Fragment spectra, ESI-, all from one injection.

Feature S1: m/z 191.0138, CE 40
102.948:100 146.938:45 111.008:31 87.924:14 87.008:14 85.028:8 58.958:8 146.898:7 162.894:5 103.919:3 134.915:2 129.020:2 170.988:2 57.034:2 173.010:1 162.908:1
Formula: undetermined. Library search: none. The spectrum may be mixed. It comes off at 4.2 min.

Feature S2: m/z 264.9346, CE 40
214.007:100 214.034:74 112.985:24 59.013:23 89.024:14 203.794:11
Formula: undetermined. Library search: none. The spectrum may be mixed. It comes off at 4.1 min.

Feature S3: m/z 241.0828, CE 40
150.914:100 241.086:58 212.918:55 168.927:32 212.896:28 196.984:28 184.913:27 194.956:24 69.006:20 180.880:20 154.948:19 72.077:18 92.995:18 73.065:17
Reads as inorganic or metal-containing ion. The spectrum may be mixed. It comes off at 4.1 min.

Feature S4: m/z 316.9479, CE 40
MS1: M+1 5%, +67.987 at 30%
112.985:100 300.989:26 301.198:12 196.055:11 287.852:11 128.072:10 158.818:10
Reads as inorganic or metal-containing ion. This scan alone may not settle the call. It comes off at 4.1 min.

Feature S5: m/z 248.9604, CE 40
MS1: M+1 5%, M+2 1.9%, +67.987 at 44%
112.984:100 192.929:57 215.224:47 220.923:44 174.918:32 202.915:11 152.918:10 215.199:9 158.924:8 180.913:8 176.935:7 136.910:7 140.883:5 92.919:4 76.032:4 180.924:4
Reads as inorganic or metal-containing ion. It comes off at 4.2 min.

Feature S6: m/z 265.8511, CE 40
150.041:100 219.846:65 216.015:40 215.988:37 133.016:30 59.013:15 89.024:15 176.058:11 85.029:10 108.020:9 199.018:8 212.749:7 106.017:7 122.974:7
Formula: undetermined. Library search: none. The spectrum may be mixed. It comes off at 4.1 min.

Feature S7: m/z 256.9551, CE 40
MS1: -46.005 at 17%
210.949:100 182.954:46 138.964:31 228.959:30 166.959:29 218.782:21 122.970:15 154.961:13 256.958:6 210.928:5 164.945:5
Reads as inorganic or metal-containing ion. It comes off at 4.1 min.

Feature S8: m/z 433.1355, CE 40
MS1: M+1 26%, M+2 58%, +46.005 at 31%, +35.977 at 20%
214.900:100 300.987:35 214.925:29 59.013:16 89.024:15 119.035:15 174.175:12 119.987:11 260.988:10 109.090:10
Formula: undetermined. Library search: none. It comes off at 4.1 min.

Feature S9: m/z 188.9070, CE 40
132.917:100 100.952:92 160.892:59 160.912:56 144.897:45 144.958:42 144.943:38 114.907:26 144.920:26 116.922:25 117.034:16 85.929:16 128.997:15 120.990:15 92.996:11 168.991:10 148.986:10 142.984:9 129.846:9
Reads as inorganic or metal-containing ion. The spectrum may be mixed. It comes off at 4.1 min.

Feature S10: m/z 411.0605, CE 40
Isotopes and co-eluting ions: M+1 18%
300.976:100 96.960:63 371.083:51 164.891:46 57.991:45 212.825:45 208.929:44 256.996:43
Reads as inorganic or metal-containing ion. It comes off at 4.2 min.

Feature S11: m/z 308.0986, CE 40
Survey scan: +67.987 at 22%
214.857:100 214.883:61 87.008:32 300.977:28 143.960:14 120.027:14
Tentative composition C11H18NO9-. This scan alone may not settle the call. Much of the strong signal is not assigned to this ion. It comes off at 4.2 min.

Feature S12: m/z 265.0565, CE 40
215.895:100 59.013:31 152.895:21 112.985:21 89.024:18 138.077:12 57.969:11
Reads as inorganic or metal-containing ion. The spectrum may be mixed. It comes off at 4.1 min.

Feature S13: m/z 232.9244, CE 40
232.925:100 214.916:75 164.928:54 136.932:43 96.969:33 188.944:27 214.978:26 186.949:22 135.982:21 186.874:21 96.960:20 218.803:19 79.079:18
Reads as inorganic or metal-containing ion. The spectrum may be mixed. It comes off at 4.1 min.

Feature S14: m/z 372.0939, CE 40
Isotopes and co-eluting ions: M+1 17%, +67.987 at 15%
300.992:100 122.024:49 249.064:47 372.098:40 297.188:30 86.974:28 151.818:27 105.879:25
Tentative composition C15H18NO10-. This scan alone may not settle the call. Much of the strong signal is not assigned to this ion. It comes off at 4.2 min.

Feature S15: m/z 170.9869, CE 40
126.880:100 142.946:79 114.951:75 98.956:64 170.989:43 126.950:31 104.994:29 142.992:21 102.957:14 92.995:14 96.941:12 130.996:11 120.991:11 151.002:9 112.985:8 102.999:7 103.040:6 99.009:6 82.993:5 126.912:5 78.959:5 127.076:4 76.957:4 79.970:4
Formula: undetermined. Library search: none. The spectrum may be mixed. It comes off at 4.1 min.

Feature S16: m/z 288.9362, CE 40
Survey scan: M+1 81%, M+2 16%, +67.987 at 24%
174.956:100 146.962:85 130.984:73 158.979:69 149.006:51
Reads as inorganic or metal-containing ion. It comes off at 4.2 min.

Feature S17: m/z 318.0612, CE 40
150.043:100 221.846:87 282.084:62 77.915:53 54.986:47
Tentative composition C10H13ClN5O5-. This ion alone may not settle the call. Much of the strong signal is not assigned to this ion. The spectrum may be mixed. It comes off at 4.1 min.

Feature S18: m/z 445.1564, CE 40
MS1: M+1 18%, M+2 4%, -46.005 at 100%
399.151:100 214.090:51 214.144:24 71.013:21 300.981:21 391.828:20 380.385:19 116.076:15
Tentative composition C16H29O14-. This scan alone may not settle the call. Much of the strong signal is not assigned to this ion. It comes off at 4.1 min.

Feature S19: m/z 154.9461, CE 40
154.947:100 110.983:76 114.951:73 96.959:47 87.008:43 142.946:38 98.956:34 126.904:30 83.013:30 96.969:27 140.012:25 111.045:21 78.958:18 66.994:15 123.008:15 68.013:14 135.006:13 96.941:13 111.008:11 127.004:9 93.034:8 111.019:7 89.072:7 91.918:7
Formula: undetermined. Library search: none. The spectrum may be mixed. It comes off at 4.1 min.

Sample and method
Source: Triticum aestivum
Instrument: Thermo Q Exactive HF-X Orbitrap
Extract: 80% methanol
Material: grain
Method: negative polarity, C18
Strain: Zhengmai 7698
Sample: sample source: wheat grains; cultivar: ZM7698
Data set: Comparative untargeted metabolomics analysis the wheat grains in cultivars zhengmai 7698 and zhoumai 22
